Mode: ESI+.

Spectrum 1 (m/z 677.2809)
677.2771	100	precursor
347.0941	43	C12H20NaO10+
446.1708	22
599.2475	14
434.1700	12
645.2551	8
269.1284	7
166.0859	6
581.2377	6
353.1723	6	C20H26NaO4+
464.1807	5
512.2011	4	C26H33NaO9+•
617.2614	4	C32H41O12+ loss of H5NaO2
138.0913	4
416.1584	4
452.1843	3
430.1753	3
670.3480	3
627.2382	3
334.7856	3
151.0393	3	C8H7O3+
191.0669	2	C9H12NaO3+
Interpretation: Tentative composition C32H46NaO14+. A better scan would help confirm this. Observed at 5.8 min.

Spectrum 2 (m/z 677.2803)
347.0940	100	C12H20NaO10+
677.2777	87	precursor
446.1697	24
599.2469	18
434.1695	14
645.2495	13	C31H42NaO13+ loss of CH4O
166.0862	12
464.1791	7
269.1285	7
301.1195	7	C19H18NaO2+
673.8942	6
627.2295	6
337.0191	6	C14H9O10+
199.1773	6
364.7815	5
120.9473	5
330.3118	5
138.0907	5
Interpretation: Tentative composition C32H46NaO14+. A better scan would help confirm this. Observed at 5.8 min.

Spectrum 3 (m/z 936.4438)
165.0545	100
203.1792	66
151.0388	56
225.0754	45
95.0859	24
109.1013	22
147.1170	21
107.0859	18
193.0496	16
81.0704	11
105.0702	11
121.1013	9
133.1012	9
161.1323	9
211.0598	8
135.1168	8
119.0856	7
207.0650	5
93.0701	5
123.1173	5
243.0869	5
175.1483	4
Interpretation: Low-mass fragments fit 161.1323 C12H17+, 147.1170 C11H15+, 135.1168 C10H15+, 133.1012 C10H13+, 121.1013 C9H13+, 119.0856 C9H11+, 109.1013 C8H13+, 107.0859 C8H11+, 105.0702 C8H9+, 95.0859 C7H11+, 81.0704 C6H9+. Formula: undetermined. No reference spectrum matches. Observed at 5.9 min.

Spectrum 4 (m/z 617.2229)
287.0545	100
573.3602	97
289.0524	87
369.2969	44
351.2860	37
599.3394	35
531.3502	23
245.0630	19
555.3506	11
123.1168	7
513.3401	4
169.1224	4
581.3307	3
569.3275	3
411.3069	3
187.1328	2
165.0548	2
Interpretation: C31H37O13+; most likely C31H36O13 as [M+H]+. No structure assigned. Observed at 5.9 min.

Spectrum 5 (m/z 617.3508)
617.3500	100	precursor
573.3600	27	C28H54NaO10+ loss of CO2
289.0525	26	C9H14NaO9+
287.0546	24
369.2970	12	C20H42NaO4+
351.2863	11	C20H40NaO3+
599.3394	10	C29H52NaO11+ loss of H2O
531.3504	8	C26H52NaO9+ loss of C3H2O3
245.0626	6	C8H14NaO7+
555.3516	3	C28H52NaO9+ loss of CH2O3
123.1167	1	C9H15+
581.3257	1
513.3369	1
569.3306	1
169.1214	1
411.3052	1
Interpretation: C29H54NaO12+; most likely C29H54O12 as [M+Na]+. No structure assigned. Observed at 5.9 min.

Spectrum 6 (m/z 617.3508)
617.3497	100	precursor
573.3602	37	C28H54NaO10+ loss of CO2
289.0524	11	C9H14NaO9+
287.0545	10
599.3402	9	C29H52NaO11+ loss of H2O
369.2975	8	C20H42NaO4+
531.3505	6	C26H52NaO9+ loss of C3H2O3
351.2875	6
555.3503	4	C28H52NaO9+ loss of CH2O3
245.0622	2	C8H14NaO7+
513.3393	2
569.3210	1
581.3282	1
282.1422	1
123.1168	1
151.0388	1
165.0546	1
Interpretation: C29H54NaO12+; most likely C29H54O12 as [M+Na]+. No structure assigned. Observed at 5.9 min.

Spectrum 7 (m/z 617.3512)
617.3505	100	precursor
573.3604	42	C28H54NaO10+ loss of CO2
287.0543	33
599.3379	12	C29H52NaO11+ loss of H2O
531.3531	8	C28H51O9+ loss of CH3NaO3
289.0521	7	C9H14NaO9+
369.2957	6	C20H42NaO4+
367.1721	5	C17H28NaO7+
127.0390	4	C6H7O3+
89.0334	3
51.9545	3
Interpretation: C29H54NaO12+; most likely C29H54O12 as [M+Na]+. No structure assigned. Observed at 5.9 min.

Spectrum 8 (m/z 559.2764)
123.1169	100	C9H15+
169.1221	88	C10H17O2+
187.1327	63	C10H19O3+
211.0962	54	C11H15O4+
331.1747	47	C16H27O7+
81.0704	37	C6H9+
169.0858	29	C9H13O3+
151.1116	24	C10H15O+
127.0390	19	C6H7O3+
151.0753	14	C9H11O2+
295.1534	14	C16H23O5+
133.0649	12	C9H9O+
193.0856	11	C11H13O3+
155.0701	11	C8H11O3+
95.0858	10	C7H11+
313.1642	9	C16H25O6+
141.1270	8	C9H17O+
97.1015	8	C7H13+
197.0809	8	C10H13O4+
179.0703	8	C10H11O3+
161.0598	8	C10H9O2+
109.0287	7	C6H5O2+
Interpretation: C27H43O12+; most likely C27H42O12 as [M+H]+. No structure assigned. Likely class: Prenol lipids. Observed at 5.9 min.

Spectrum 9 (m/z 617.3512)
617.3501	100	precursor
573.3595	28	C28H54NaO10+ loss of CO2
287.0555	13
369.2980	8
531.3542	6	C28H51O9+ loss of CH3NaO3
599.3383	6	C29H52NaO11+ loss of H2O
543.1965	5
513.3400	4
289.0520	4	C9H14NaO9+
351.2869	3	C20H40NaO3+
121.0650	3	C8H9O+
151.1782	3
102.1122	2
64.9204	2
57.9721	2
Interpretation: C29H54NaO12+; most likely C29H54O12 as [M+Na]+. No structure assigned. Observed at 5.9 min.

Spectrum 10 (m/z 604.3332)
331.1752	100	C16H27O7+
169.1220	98	C10H17O2+
211.0963	75	C11H15O4+
123.1170	56	C9H15+
187.1328	51	C10H19O3+
151.1114	22	C10H15O+
295.1541	19	C16H23O5+
127.0390	14	C6H7O3+
81.0704	14	C6H9+
313.1629	12	C16H25O6+
229.1081	10
193.0853	9	C11H13O3+
133.0646	9	C9H9O+
151.0750	7	C9H11O2+
229.1434	7	C12H21O4+
381.2623	6	C22H37O5+
93.0707	6	C7H9+
169.0853	6	C9H13O3+
95.0860	5	C7H11+
528.6275	5
83.0468	4
65.9709	4
Interpretation: C29H50NO12+; most likely C29H46O12 as [M+NH4]+. No structure assigned. Another ion of the same compound would help confirm this. Observed at 5.9 min.

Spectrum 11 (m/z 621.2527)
621.2504	100	precursor
547.1786	76	C27H31O12+ loss of C4H10O
519.1831	56	C26H31O11+
487.1572	9	C25H27O10+
515.1520	8
603.3816	3
325.7417	3
Interpretation: Ion formula C31H41O13+; adduct and structure open. A better scan would help confirm this. Observed at 6.0 min.

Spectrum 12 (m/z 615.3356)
615.3327	100	precursor
571.3444	42	C28H52NaO10+ loss of CO2
367.2809	9	C20H40NaO4+
289.0514	8	C9H14NaO9+
349.2713	5	C20H38NaO3+
529.3321	5	C26H50NaO9+ loss of C3H2O3
597.3234	4	C29H50NaO11+ loss of H2O
598.0391	3
451.0146	2
71.0972	2
81.8976	2
Interpretation: C29H52NaO12+; most likely C29H52O12 as [M+Na]+. No structure assigned. Observed at 6.0 min.

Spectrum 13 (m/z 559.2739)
559.2764	100	precursor
123.1169	43	C9H15+
169.1222	21	C10H17O2+
81.0705	19	C6H9+
187.1325	16	C10H19O3+
229.0708	12	C10H13O6+
211.0602	10	C10H11O5+
151.1111	10	C10H15O+
331.1735	7	C16H27O7+
311.2935	7	C20H39O2+
127.0389	6	C6H7O3+
295.1546	4	C16H23O5+
95.0857	4	C7H11+
427.6866	4
97.1017	4	C7H13+
125.0242	4	C6H5O3+
71.9484	3
Interpretation: Tentative composition C27H43O12+. Observed at 6.1 min.
Candidates for C27H42O12 [M+H]+, with the chance of each: 0.16 COC(=O)C1=COC(OC2OC(CO)C(O)C(O)C2O)C2C1CC(OC(=O)C(C)=CCCC(C)CCO)C2C | 0.84 none of these

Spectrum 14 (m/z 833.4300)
833.4280	100	precursor
347.0942	49	C12H20NaO10+
509.3233	13	C30H46NaO5+
334.8094	3
334.8443	2
746.3620	2
670.4083	2
344.2330	2
82.9253	2
82.9721	2
91.8626	1
142.0597	1
Interpretation: Tentative composition C42H66NaO15+. Observed at 6.1 min.
Candidates for C42H66O15 [M+Na]+, with the chance of each: 0.14 C=C(C(=O)O)C1CCC2(C)C(CC=C3C4CC(C)(C)CCC4(C(=O)OC4OC(COC5OC(CO)C(O)C(O)C5O)C(O)C(O)C4O)CCC32C)C1(C)CCCO | 0.07 Rivaloside B, CC1(C)CCC2(C(=O)OC3OC(COC4OC(CO)C(O)C(O)C4O)C(O)C(O)C3O)CCC3(C)C(=CCC4C5(C)CC(O)C(O)C(C)(C)C5CCC43C)C2C1=O | 0.79 none of these

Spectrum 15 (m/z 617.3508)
617.3510	100	precursor
573.3598	47	C28H54NaO10+ loss of CO2
599.3374	15	C29H52NaO11+ loss of H2O
531.3516	10
543.1938	8
287.0540	6
555.3483	6	C28H52NaO9+ loss of CH2O3
369.2990	4
594.1760	3
354.0411	3
527.8881	3
95.8706	2
55.0035	2
78.0987	2
Interpretation: C29H54NaO12+; most likely C29H54O12 as [M+Na]+. No structure assigned. Observed at 6.1 min.

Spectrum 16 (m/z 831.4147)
831.4124	100	precursor
347.0945	77	C12H20NaO10+
507.3096	11
162.1455	2
493.3810	2
185.0714	2
68.0140	2
Interpretation: Tentative composition C42H64NaO15+. Observed at 6.1 min.
Candidates for C42H64O15 [M+Na]+, with the chance of each: 0.17 C=C(C)C1CCC2(C(=O)OC3OC(COC4OC(CO)C(O)C(O)C4O)C(O)C(O)C3O)CCC3(C)C(CC4OC(=O)CC(O)C5(C)C(C(=C)C)CCC3(C)C45)C12 | 0.83 none of these

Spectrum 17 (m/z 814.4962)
145.0494	100	C6H9O4+
455.3515	98	C30H47O3+
85.0289	87	C4H5O2+
191.1790	74	C14H23+
437.3408	57	C30H45O2+
409.3457	55	C29H45O+
207.1741	50	C14H23O+
201.1635	45	C15H21+
127.0391	41	C6H7O3+
203.1793	32	C15H23+
163.0599	31	C6H11O5+
189.1629	24	C14H21+
97.0287	23	C5H5O2+
391.3354	17	C29H43+
219.1735	15	C15H23O+
427.3582	15	C29H47O2+
247.1691	15	C16H23O2+
187.1485	15	C14H19+
215.1794	10	C16H23+
149.1321	10	C11H17+
177.1636	10	C13H21+
163.1478	9	C12H19+
Interpretation: [M+NH4]+ of C42H68O14; a weak lead is Caryocaroside II-1, CC1(C)CCC2(C(=O)O)CCC3(C)C(=CCC4C5(C)CCC(OC6OC(CO)C(O)C(OC7OC(CO)C(O)C(O)C7O)C6O)C(C)(CO)C5CCC43C)C2C1 or something close to it. Likely class: Prenol lipids. Observed at 6.1 min.

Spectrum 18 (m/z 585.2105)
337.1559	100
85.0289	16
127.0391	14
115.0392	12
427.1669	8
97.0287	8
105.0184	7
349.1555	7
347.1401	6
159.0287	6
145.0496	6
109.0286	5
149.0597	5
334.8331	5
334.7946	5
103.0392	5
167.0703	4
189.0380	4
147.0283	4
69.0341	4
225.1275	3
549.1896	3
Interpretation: Low-mass fragments fit 145.0496 C6H9O4+, 127.0391 C6H7O3+, 115.0392 C5H7O3+, 109.0286 C6H5O2+, 105.0184 C3H5O4+, 103.0392 C4H7O3+, 97.0287 C5H5O2+, 85.0289 C4H5O2+. Formula: undetermined. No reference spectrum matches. Observed at 6.2 min.

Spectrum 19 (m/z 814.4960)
207.1741	100	C14H23O+
145.0495	77	C6H9O4+
85.0289	71	C4H5O2+
437.3408	70	C30H45O2+
455.3512	42	C30H47O3+
409.3448	41	C29H45O+
189.1635	41	C14H21+
127.0390	34	C6H7O3+
191.1793	31	C14H23+
163.0599	23	C6H11O5+
203.1794	23	C15H23+
97.0287	20	C5H5O2+
149.1322	20	C11H17+
177.1635	19	C13H21+
201.1641	19	C15H21+
391.3346	13	C29H43+
427.3578	11	C29H47O2+
247.1685	9	C16H23O2+
425.3409	8	C29H45O2+
161.1327	7	C12H17+
175.1484	7	C13H19+
249.1848	6	C16H25O2+
Interpretation: [M+NH4]+ of C42H68O14; a weak lead is Caryocaroside II-1, CC1(C)CCC2(C(=O)O)CCC3(C)C(=CCC4C5(C)CCC(OC6OC(CO)C(O)C(OC7OC(CO)C(O)C(O)C7O)C6O)C(C)(CO)C5CCC43C)C2C1 or something close to it. Likely class: Prenol lipids. Observed at 6.2 min.

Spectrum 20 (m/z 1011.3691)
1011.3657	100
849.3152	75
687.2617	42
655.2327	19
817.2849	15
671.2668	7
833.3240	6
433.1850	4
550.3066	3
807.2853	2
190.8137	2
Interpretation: Losses from the precursor: C6H10O5 to 849.3152, C12H20O10 to 687.2617. Formula: undetermined. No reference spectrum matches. Observed at 6.2 min.

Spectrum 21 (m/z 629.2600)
301.1432	100	C18H21O4+
165.0546	67	C9H9O3+
123.1170	45	C9H15+
333.1705	38	C19H25O5+
343.1539	31	C20H23O5+
205.0496	28	C11H9O4+
81.0704	21	C6H9+
555.2191	11	C28H36NaO10+ loss of C3H6O2
151.1116	10	C10H15O+
528.0872	9
525.6731	8
387.1072	8	C20H19O8+
426.3118	7
Interpretation: Tentative composition C31H42NaO12+. Another ion of the same compound would help confirm this. Observed at 6.2 min.

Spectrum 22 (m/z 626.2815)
343.1901	100	C21H27O4+
325.1790	36	C21H25O3+
297.1844	25	C20H25O2+
315.1953	22	C20H27O3+
299.2005	20	C20H27O2+
334.8022	8
127.0390	8	C6H7O3+
85.0289	7	C4H5O2+
334.8406	6
361.1981	6
279.1736	4	C20H23O+
326.8886	3
269.1906	3
454.5329	3
109.0294	3
167.0079	3
122.9345	3
50.0636	2
Interpretation: C30H44NO13+; most likely C30H40O13 as [M+NH4]+. No structure assigned. Observed at 6.2 min.

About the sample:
Sample origin: Fraxinus pennsylvanica
MS platform: Orbitrap Fusion
Sample: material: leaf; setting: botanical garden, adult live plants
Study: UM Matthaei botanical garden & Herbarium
